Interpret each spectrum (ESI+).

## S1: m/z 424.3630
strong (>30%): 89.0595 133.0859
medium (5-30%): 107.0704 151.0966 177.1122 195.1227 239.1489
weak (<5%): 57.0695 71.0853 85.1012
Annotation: Likely Laureth-5, CCCCCCCCCCCCOCCOCCOCCOCCOCCO or a close isomer (C22H46O6, [M+NH4]+). Class: Organooxygen compounds. RT = 19.2 min.
Ranked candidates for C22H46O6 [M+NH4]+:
- Laureth-5, CCCCCCCCCCCCOCCOCCOCCOCCOCCO (0.79)
- none of these (0.21)
Peak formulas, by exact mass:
- 239.1489: C10H23O6+
- 195.1227: C8H19O5+
- 151.0966: C6H15O4+
- 107.0704: C4H11O3+
- 71.0853: C5H11+

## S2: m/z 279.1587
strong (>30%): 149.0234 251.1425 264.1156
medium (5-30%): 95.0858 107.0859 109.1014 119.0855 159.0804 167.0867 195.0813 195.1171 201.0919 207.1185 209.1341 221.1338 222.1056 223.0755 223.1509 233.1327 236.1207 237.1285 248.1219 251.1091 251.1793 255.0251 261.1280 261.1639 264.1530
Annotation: Composition C16H23O4+; not identified further. RT = 19.2 min

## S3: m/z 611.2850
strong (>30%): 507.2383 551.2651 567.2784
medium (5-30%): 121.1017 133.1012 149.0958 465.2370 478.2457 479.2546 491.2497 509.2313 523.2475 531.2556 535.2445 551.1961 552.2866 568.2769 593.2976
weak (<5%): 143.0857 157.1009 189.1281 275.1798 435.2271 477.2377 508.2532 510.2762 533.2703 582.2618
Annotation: Best ion formula, uncertain: C35H39N4O6+. RT = 19.3 min.
Peak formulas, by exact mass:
- 552.2866: C34H38N3O4+ (CHNO2 lost)
- 551.2651: C33H35N4O4+ (C2H4O2 lost)
- 509.2313: C33H33O5+
- 507.2383: C31H31N4O3+
- 479.2546: C28H35N2O5+
- 477.2377: C28H33N2O5+
- 465.2370: C27H33N2O5+
- 435.2271: C26H31N2O4+
- 275.1798: C21H23+
- 157.1009: C12H13+
- 149.0958: C10H13O+
- 143.0857: C11H11+
- 133.1012: C10H13+
- 121.1017: C9H13+

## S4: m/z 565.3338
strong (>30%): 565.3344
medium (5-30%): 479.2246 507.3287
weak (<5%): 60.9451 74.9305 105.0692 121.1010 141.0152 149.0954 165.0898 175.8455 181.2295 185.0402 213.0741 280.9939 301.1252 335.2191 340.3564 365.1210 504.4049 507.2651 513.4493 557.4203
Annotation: Best ion formula, uncertain: C29H50NaO9+. RT = 19.5 min.
Peak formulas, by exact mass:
- 565.3344: C29H50NaO9+ precursor
- 507.3287: C27H48NaO7+ (C2H2O2 lost)
- 479.2246: C23H36NaO9+ (C6H14 lost)
- 365.1210: C16H22NaO8+
- 335.2191: C18H32NaO4+
- 301.1252: C12H22NaO7+
- 213.0741: C8H14NaO5+
- 149.0954: C10H13O+
- 141.0152: C4H6NaO4+
- 121.1010: C9H13+
- 105.0692: C8H9+

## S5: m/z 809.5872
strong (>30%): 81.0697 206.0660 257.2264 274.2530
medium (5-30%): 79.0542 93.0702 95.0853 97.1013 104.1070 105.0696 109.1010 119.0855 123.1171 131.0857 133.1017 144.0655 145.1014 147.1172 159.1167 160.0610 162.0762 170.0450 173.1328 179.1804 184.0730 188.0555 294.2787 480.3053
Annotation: Low-mass fragments fit 173.1328 C13H17+, 170.0450 C7H8NO4+, 162.0762 C6H12NO4+, 159.1167 C12H15+, 147.1172 C11H15+, 145.1014 C11H13+, 144.0655 C6H10NO3+, 131.0857 C10H11+, 123.1171 C9H15+, 119.0855 C9H11+, 109.1010 C8H13+, 105.0696 C8H9+, 104.1070 C5H14NO+, 97.1013 C7H13+, 95.0853 C7H11+, 93.0702 C7H9+, 81.0697 C6H9+, 79.0542 C6H7+. RT = 19.5 min

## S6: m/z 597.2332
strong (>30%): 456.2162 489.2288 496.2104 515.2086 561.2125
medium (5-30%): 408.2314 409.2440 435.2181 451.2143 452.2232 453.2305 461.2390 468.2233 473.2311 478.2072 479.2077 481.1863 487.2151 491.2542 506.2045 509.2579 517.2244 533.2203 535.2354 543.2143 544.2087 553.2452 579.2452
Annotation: Best ion formula, uncertain: C32H37O11+. RT = 19.6 min

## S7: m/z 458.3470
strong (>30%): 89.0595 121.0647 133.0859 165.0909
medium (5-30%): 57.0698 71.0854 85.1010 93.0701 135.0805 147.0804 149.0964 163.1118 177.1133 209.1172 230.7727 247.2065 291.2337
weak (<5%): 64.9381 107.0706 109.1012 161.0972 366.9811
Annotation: Tentatively CCCCCCCCCc1ccc(OCCOCCOCCOCCOCCO)cc1 or a related isomer (C25H44O6, [M+NH4]+). Class: Benzene and substituted derivatives. RT = 19.6 min.
Ranked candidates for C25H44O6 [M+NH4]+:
- CCCCCCCCCc1ccc(OCCOCCOCCOCCOCCO)cc1 (0.17)
- CCCCCCC(C)(C)c1ccc(OCCOCCOCCOCCOCCO)cc1 (0.13)
- none of these (0.70)
Peak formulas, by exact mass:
- 209.1172: C12H17O3+
- 165.0909: C10H13O2+
- 163.1118: C11H15O+
- 149.0964: C10H13O+
- 147.0804: C10H11O+
- 135.0805: C9H11O+
- 121.0647: C8H9O+
- 107.0706: C4H11O3+
- 93.0701: C7H9+
- 85.1010: C6H13+
- 71.0854: C5H11+
- 57.0698: C4H9+

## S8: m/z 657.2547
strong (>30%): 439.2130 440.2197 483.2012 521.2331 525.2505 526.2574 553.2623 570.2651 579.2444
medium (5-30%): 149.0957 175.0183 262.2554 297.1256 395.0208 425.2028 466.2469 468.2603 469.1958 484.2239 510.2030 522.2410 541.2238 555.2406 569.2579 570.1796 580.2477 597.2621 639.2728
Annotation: Likely formula C35H36N4O9 ([M+H]+, ion C35H37N4O9+). Class: Tetrapyrroles and derivatives. This scan alone may not settle the call. RT = 19.6 min.
Peak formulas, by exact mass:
- 570.1796: C35H26N2O6+•
- 541.2238: C34H29N4O3+
- 526.2574: C33H36NO5+
- 510.2030: C30H28N3O5+
- 469.1958: C25H29N2O7+
- 439.2130: C27H27N4O2+
- 425.2028: C19H29N4O7+
- 297.1256: C20H15N3+•
- 149.0957: C10H13O+

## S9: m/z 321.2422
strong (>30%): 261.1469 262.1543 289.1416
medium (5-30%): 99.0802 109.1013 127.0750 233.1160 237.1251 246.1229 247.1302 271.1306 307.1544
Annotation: Composition C20H33O3+; not identified further. This scan alone may not settle the call. RT = 19.9 min

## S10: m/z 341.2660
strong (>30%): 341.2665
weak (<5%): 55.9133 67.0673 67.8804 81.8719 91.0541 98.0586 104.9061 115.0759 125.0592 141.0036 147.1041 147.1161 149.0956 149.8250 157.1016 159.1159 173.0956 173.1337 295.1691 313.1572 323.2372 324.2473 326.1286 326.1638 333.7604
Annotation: Composition C18H38NaO4+; not identified further. This ion alone may not settle the call. RT = 19.9 min

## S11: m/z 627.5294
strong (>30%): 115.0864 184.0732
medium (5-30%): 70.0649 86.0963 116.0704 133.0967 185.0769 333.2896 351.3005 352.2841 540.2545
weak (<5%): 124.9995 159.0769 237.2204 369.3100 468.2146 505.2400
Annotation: Low-mass fragments fit 133.0967 C5H13N2O2+, 116.0704 C5H10NO2+, 115.0864 C5H11N2O+, 86.0963 C5H12N+, 70.0649 C4H8N+. Often a marker: 70.0649 (proline immonium); isomers are possible. RT = 19.9 min

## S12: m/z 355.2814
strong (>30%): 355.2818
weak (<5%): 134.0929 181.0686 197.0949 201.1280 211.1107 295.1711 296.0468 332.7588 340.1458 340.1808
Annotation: Composition C19H40NaO4+; not identified further. This ion alone may not settle the call. RT = 20.0 min

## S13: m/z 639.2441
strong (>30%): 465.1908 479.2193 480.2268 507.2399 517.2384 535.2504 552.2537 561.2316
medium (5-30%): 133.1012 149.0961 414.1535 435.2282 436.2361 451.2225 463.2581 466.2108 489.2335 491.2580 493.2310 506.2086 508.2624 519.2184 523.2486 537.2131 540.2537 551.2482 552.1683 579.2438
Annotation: Low-mass fragments fit 149.0961 C10H13O+, 133.1012 C10H13+. RT = 20.0 min

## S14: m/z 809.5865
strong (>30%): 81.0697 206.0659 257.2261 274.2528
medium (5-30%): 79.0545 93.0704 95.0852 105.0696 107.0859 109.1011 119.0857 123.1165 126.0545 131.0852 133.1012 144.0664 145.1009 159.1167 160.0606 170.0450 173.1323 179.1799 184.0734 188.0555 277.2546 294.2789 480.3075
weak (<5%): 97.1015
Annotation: Low-mass fragments fit 173.1323 C13H17+, 170.0450 C7H8NO4+, 160.0606 C6H10NO4+, 159.1167 C12H15+, 145.1009 C11H13+, 133.1012 C10H13+, 131.0852 C10H11+, 126.0545 C6H8NO2+, 123.1165 C9H15+, 119.0857 C9H11+, 109.1011 C8H13+, 107.0859 C8H11+, 105.0696 C8H9+, 95.0852 C7H11+, 93.0704 C7H9+, 81.0697 C6H9+, 79.0545 C6H7+. RT = 20.0 min

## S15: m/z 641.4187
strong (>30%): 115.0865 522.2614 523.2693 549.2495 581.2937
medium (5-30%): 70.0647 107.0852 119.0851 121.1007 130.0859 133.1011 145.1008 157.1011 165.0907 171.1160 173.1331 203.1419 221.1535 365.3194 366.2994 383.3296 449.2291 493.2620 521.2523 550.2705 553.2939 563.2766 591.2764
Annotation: Low-mass fragments fit 157.1011 C12H13+, 145.1008 C11H13+, 133.1011 C10H13+, 130.0859 C6H12NO2+, 121.1007 C9H13+, 119.0851 C9H11+, 115.0865 C5H11N2O+, 107.0852 C8H11+, 70.0647 C4H8N+. Often a marker: 70.0647 (proline immonium); isomers are possible. RT = 20.0 min

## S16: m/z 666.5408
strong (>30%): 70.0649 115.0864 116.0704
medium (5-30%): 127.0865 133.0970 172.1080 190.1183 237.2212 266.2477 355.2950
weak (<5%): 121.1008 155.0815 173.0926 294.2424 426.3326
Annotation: Best ion formula, uncertain: C38H72N3O6+. RT = 20.0 min.
Peak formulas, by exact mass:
- 426.3326: C23H44N3O4+
- 355.2950: C20H39N2O3+
- 294.2424: C18H32NO2+
- 266.2477: C17H32NO+
- 237.2212: C16H29O+
- 190.1183: C7H16N3O3+
- 172.1080: C7H14N3O2+
- 133.0970: C5H13N2O2+
- 127.0865: C6H11N2O+
- 116.0704: C5H10NO2+
- 115.0864: C5H11N2O+
- 70.0649: C4H8N+

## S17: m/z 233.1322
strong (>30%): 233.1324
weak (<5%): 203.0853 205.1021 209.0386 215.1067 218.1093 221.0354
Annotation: Best ion formula, uncertain: C18H17+. RT = 20.0 min.
Peak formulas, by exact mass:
- 233.1324: C18H17+ precursor
- 218.1093: C17H14+•
- 203.0853: C16H11+ (C2H6 lost)

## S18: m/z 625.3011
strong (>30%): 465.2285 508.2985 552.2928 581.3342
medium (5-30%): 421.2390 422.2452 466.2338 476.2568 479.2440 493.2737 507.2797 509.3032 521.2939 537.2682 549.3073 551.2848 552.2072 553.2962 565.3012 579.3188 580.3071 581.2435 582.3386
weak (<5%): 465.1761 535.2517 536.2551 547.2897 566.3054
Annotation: Composition C36H41N4O6+; not identified further. This scan alone may not settle the call. RT = 20.1 min

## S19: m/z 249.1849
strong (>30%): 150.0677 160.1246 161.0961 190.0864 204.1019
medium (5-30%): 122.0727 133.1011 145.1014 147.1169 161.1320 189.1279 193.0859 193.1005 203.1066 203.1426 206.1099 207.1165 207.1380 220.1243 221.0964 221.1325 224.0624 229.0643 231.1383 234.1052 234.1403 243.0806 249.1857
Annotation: Best ion formula, uncertain: C16H25O2+. RT = 20.2 min.
Ranked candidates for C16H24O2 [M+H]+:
- 2,5-bis(2-methylbutan-2-yl)cyclohexa-2,5-diene-1,4-dione, CCC(C)(C)C1=CC(=O)C(C(C)(C)CC)=CC1=O (0.19)
- COc1cc2c(cc1C)C(O)(C(C)C)CCC2C (0.04)
- none of these (0.77)
Peak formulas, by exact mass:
- 249.1857: C16H25O2+ precursor
- 207.1380: C13H19O2+ (C3H6 lost)
- 203.1426: C14H19O+ (C2H6O lost)
- 189.1279: C13H17O+ (C3H8O lost)
- 161.1320: C12H17+ (C4H8O2 lost)
- 161.0961: C11H13O+ (C5H12O lost)
- 160.1246: C12H16+•
- 150.0677: C9H10O2+•
- 147.1169: C11H15+
- 145.1014: C11H13+
- 133.1011: C10H13+
- 122.0727: C8H10O+•

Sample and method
Source given for the study: environmental samples
Acquired on: Q Exactive
Preparation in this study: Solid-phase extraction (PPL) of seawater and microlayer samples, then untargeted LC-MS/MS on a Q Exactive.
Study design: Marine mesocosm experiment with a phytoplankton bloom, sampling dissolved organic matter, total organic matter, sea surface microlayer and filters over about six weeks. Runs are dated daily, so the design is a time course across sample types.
Run details: material: total organic matter; extract: solid-phase extraction (PPL); setting: seaspray mesocosm
Dataset: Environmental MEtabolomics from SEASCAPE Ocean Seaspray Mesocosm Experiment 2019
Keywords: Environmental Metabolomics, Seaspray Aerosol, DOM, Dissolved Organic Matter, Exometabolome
